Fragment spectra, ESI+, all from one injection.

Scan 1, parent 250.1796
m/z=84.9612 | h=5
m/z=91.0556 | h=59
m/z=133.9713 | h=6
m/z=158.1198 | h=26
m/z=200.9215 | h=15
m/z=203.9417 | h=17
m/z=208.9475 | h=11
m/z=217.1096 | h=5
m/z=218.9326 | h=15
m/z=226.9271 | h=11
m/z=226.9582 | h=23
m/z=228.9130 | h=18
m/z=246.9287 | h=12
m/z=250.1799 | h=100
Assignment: Ion formula probably C15H24NO2+. This spectrum alone may not be enough to confirm it. tR 2.0 min.

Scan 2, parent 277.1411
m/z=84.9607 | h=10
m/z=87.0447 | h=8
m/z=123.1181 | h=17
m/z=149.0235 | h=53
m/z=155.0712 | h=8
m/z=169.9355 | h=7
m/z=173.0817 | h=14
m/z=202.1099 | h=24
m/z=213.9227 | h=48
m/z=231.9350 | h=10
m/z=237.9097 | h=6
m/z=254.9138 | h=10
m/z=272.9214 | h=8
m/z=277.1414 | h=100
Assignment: Losses from the precursor: C2H5NO2 to 202.1099. By mass alone: 173.0817 C8H13O4+, 155.0712 C8H11O3+, 87.0447 C4H7O2+. No formula scored well. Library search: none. tR 2.8 min.

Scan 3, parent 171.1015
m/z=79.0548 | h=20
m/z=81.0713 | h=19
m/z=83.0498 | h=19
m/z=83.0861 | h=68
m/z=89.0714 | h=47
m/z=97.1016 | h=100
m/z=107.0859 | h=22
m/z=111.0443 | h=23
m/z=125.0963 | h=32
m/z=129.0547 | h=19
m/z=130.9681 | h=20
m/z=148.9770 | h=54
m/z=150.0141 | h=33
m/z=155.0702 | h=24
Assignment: Ion C9H15O3+, likely [M+H]+ of C9H14O3; structure open. Estimated probability 0.75. tR 3.0 min.
Fragment ions: 155.0702 C8H11O3+ | 129.0547 C6H9O3+ | 125.0963 C8H13O+ | 111.0443 C6H7O2+ | 107.0859 C8H11+ | 97.1016 C7H13+ | 83.0861 C6H11+ | 83.0498 C5H7O+ | 79.0548 C6H7+

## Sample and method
Species: Homo sapiens
Mass spectrometer: Q Exactive
Preparation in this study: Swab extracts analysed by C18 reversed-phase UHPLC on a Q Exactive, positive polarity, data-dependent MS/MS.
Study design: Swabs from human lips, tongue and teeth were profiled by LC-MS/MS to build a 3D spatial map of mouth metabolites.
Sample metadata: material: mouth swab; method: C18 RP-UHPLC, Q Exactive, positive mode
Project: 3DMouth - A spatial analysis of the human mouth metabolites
Keywords: Human, Swab, Mouth, Teeth
MassIVE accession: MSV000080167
